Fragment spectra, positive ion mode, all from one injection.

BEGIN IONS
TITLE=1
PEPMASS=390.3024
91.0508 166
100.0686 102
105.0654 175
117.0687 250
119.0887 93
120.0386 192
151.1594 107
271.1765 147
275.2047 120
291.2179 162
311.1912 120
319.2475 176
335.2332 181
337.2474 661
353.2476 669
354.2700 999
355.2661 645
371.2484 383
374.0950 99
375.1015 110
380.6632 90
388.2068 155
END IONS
Ion formula C24H40NO3+; adduct and structure open. Much of the strong signal is not assigned to this ion. RT 870 s.

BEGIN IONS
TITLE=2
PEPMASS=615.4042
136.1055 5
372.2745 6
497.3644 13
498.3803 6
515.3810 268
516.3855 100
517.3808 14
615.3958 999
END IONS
Candidate ion formulas, none certain: C35H55N2O7+, score 0.10. RT 875 s.

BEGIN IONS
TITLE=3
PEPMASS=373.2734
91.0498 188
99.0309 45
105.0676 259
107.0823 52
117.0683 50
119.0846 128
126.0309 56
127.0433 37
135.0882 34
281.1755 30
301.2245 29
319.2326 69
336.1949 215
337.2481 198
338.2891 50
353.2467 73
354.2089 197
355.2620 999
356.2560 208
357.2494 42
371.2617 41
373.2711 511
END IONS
Losses from the precursor: H2O to 355.2620. Candidate ion formulas, none certain: C19H37N2O5+, score 0.15. RT 876 s.

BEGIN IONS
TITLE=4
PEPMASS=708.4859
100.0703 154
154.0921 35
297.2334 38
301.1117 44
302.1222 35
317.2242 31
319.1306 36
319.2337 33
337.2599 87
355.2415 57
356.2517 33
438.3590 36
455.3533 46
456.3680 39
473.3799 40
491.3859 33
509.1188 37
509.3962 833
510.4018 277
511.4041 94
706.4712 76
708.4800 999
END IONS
Candidate ion formulas, none certain: C36H71NO10P+, score 0.24. RT 876 s.

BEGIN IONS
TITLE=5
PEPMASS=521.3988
105.0685 27
107.0796 29
114.0954 64
131.1158 37
270.0806 36
288.0909 33
319.2360 54
337.2511 81 C19H33N2O3+ (C11H20O2 lost)
338.2550 25
410.2736 22
439.3531 32
449.2325 22
467.3611 999
468.3606 378 C26H48N2O5+•
469.3506 50
470.3167 35
485.3709 294
486.3726 114
503.2264 28
503.3813 201
504.3881 70
521.3960 161 C30H53N2O5+ (precursor)
END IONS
Likely formula C30H52N2O5 ([M+H]+, ion C30H53N2O5+). Confidence 0.80. RT 885 s.
Chance of each structure for C30H52N2O5 [M+H]+: CC(CCC(=O)N1CCN(CCO)CC1)C1CCC2C3C(O)CC4CC(O)CCC4(C)C3CC(O)C12C, p=0.06 | CCCNC(=O)CCNC(=O)CCC(C)C1CCC2C3C(O)CC4CC(O)CCC4(C)C3CC(O)C12C, p=0.06 | CC(=O)NCCCCNC(=O)CCC(C)C1CCC2C3C(O)C(O)C4CC(O)CCC4(C)C3CCC12C (in silico), p=0.05 | none of these, p=0.83

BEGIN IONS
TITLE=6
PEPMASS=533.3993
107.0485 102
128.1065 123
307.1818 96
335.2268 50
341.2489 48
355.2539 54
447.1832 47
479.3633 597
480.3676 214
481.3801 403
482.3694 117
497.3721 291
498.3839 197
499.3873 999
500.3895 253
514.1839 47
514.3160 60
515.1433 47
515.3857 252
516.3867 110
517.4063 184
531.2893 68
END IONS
Tentative composition C31H53N2O5+. RT 886 s.

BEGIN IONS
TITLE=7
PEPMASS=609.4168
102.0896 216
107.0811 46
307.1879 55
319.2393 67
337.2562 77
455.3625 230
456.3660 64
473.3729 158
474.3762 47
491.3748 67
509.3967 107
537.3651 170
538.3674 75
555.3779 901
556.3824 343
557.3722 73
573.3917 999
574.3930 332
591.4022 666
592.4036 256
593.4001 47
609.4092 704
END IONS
Losses from the precursor: H2O to 591.4022, 2 H2O to 573.3917. RT 887 s.

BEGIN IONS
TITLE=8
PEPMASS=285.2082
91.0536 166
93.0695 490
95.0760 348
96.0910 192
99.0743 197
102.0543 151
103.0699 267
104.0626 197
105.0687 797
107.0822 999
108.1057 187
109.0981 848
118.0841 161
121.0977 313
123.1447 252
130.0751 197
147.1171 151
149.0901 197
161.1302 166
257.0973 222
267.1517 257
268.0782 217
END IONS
Tentative composition C16H29O4+. Much of the strong signal is not assigned to this ion. RT 888 s.

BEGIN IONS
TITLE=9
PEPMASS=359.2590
94.0290 47
98.0582 42
99.0245 43
103.0519 95
105.0578 52
107.0884 53
115.0471 45
120.0560 48
147.1216 47
273.2072 47
282.1462 45
298.0734 60
305.2190 49
313.1728 46
322.1429 45
323.2255 229
325.1887 114
341.2461 999 C23H33O2+ (H2O lost)
342.0753 50
342.2470 323
343.2538 52
357.2412 116
END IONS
Tentative composition C23H35O3+. Confidence 0.58. RT 891 s.

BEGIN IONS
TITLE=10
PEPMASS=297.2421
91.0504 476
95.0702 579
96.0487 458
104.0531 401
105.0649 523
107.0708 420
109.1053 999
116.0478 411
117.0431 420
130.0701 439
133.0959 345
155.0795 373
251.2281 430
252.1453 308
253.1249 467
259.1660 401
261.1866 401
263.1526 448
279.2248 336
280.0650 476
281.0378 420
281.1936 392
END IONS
Fragments with one fitting formula: 107.0708 C4H11O3+. RT 892 s.

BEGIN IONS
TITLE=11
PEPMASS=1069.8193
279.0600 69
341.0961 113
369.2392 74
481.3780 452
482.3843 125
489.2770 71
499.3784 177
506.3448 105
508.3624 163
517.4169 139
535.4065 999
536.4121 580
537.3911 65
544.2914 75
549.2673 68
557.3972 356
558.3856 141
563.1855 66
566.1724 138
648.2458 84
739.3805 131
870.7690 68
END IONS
Tentative composition C62H109N4O10+. Another ion of the same compound would help confirm this. Much of the strong signal is not assigned to this ion. RT 894 s.

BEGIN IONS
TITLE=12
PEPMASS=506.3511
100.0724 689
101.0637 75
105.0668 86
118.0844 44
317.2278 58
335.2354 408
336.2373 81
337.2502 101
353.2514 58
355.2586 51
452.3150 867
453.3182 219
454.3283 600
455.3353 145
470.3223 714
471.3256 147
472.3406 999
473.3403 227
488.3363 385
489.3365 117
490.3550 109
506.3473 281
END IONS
Likely formula C29H47NO6 ([M+H]+, ion C29H48NO6+). RT 896 s.

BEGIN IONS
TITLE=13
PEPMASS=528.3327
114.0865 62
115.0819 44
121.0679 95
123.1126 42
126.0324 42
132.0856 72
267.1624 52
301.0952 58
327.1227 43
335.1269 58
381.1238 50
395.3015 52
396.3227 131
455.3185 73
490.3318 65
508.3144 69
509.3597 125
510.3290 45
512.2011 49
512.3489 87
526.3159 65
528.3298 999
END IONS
Ion formula C29H47NNaO6+; adduct and structure open. Another ion of the same compound would help confirm this. RT 897 s.

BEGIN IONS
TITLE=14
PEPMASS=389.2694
91.0504 37
95.0807 36
105.0672 131
119.0826 41
133.1030 31
271.1667 96
272.1649 32
285.1786 29
297.1855 55
307.2385 31
311.1982 38
317.2252 126 C24H29+ (H8O4 lost)
318.2280 54
325.2488 48
335.2364 532 C24H31O+ (3 H2O lost)
336.2404 159
353.2461 999 C24H33O2+ (2 H2O lost)
354.2520 239
355.2518 45
371.2563 390 C24H35O3+ (H2O lost)
372.2599 129
389.2682 151 C24H37O4+ (precursor)
END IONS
Likely formula C24H36O4 ([M+H]+, ion C24H37O4+). Confidence 0.80. RT 899 s.

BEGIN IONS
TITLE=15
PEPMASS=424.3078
95.0819 17
105.0682 38
119.0826 27
131.0836 22
133.0959 19
143.0849 37
145.0983 25
271.1687 122
285.1826 21
297.1820 30
311.2007 26
317.2249 92
318.2319 18
335.2362 304 C24H31O+ (H11NO4 lost)
336.2380 82
353.2466 999 C24H33O2+ (H9NO3 lost)
354.2509 241
355.2535 31
371.2573 479 C24H35O3+ (2 H2O + NH3 lost)
372.2585 117
389.2675 273 C24H37O4+ (H2O + NH3 lost)
390.2694 62
END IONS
[M+NH4]+ of C24H38O5; probably 7-Ketodeoxycholic acid, CC(CCC(=O)O)C1CCC2C3C(=O)CC4CC(O)CCC4(C)C3CC(O)C12C or a near isomer. Confidence 0.85. RT 899 s.
Chance of each structure for C24H38O5 [M+NH4]+: 7-Ketodeoxycholic acid, CC(CCC(=O)O)C1CCC2C3C(=O)CC4CC(O)CCC4(C)C3CC(O)C12C, p=0.47 | none of these, p=0.53

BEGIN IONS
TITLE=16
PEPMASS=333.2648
91.0521 58
93.0635 78
95.0803 106
105.0637 46
107.0906 70
109.0989 135
113.1029 43
117.0664 51
119.0885 34
120.0423 51
123.1242 43
148.0400 39
261.2210 72 C18H29O+ (H8O4 lost)
263.1752 44
277.2025 39
279.2306 999 C18H31O2+ (3 H2O lost)
280.2329 234
281.2277 78
285.0633 52
295.2266 35
317.2304 293
331.0962 36
END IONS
Likely formula C18H36O5 ([M+H]+, ion C18H37O5+). Likely class: Fatty Acyls. Confidence 0.82. RT 900 s.
Chance of each structure for C18H36O5 [M+H]+: Isophloionolic acid, O=C(O)CCCCCCCC(O)C(O)CCCCCCCCO, p=0.14 | 9,10,13-trihydroxystearic acid, CCCCCC(O)CCC(O)C(O)CCCCCCCC(=O)O, p=0.06 | 9,10,12-trihydroxyoctadecanoic acid, CCCCCCC(O)CC(O)C(O)CCCCCCCC(=O)O, p=0.04 | none of these, p=0.76

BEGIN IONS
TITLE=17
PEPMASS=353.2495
95.0822 37
105.0683 45
119.0858 54 C9H11+
129.0688 47
143.0849 88 C11H11+
145.0987 75
155.0832 49
253.1578 47 C18H21O+ (C6H12O lost)
271.1687 457 C18H23O2+ (C6H10 lost)
272.1686 105
283.1679 35 C19H23O2+ (C5H10 lost)
285.1850 142 C19H25O2+ (C5H8 lost)
286.1860 46
291.2162 32
297.1835 279 C20H25O2+ (C4H8 lost)
298.1827 48
311.2006 111 C21H27O2+ (C3H6 lost)
317.2263 318 C24H29+ (2 H2O lost)
318.2273 131
335.2351 541
336.2407 108
353.2459 999 C24H33O2+ (precursor)
END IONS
Ion formula C24H33O2+; adduct and structure open. Confidence 0.97. RT 900 s.

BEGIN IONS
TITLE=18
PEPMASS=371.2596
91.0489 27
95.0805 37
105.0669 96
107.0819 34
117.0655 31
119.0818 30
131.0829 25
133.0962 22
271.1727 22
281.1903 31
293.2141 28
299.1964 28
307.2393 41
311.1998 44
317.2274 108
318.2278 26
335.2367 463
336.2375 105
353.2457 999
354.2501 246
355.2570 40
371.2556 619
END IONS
Losses from the precursor: 2 H2O to 335.2367, 3 H2O to 317.2274. Candidate ion formulas, none certain: C22H36NaO3+, score 0.18. RT 905 s.

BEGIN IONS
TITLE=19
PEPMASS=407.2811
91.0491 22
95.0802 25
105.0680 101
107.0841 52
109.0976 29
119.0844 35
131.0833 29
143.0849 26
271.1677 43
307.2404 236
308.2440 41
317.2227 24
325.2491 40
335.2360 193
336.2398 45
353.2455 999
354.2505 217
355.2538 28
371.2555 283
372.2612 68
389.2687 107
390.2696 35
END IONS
Ion formula C24H39O5+; adduct and structure open. Another ion of the same compound would help confirm this. RT 907 s.

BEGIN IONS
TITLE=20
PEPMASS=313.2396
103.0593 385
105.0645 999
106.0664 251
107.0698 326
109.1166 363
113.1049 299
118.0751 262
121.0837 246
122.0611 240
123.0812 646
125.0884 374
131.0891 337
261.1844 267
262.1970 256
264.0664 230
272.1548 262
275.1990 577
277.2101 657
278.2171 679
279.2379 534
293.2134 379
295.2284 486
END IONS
Losses from the precursor: H2O to 295.2284. Fragments with one fitting formula: 107.0698 C4H11O3+. RT 910 s.

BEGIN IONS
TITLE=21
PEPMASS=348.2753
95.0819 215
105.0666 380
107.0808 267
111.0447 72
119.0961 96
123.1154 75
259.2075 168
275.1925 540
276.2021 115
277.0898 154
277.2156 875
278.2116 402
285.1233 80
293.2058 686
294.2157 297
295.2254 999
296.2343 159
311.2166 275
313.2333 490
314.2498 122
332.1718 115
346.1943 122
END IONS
Tentative composition C18H38NO5+. Much of the strong signal is not assigned to this ion. RT 911 s.

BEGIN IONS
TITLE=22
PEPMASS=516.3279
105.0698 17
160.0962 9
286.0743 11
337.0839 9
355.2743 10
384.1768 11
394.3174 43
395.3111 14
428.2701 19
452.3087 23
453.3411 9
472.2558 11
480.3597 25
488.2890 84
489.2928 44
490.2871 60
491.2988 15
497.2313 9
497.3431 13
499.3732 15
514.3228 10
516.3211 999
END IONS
Losses from the precursor: CH2O2 + H2O to 452.3087. Fragments with one fitting formula: 105.0698 C8H9+. RT 912 s.

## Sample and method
Organism or sample type: Streptomyces
Acquired on: GCT
Sample: material: bacterial culture isolated from marine sponge; setting: marine sponge-associated
Data set: Streptomyces from around Sabang island
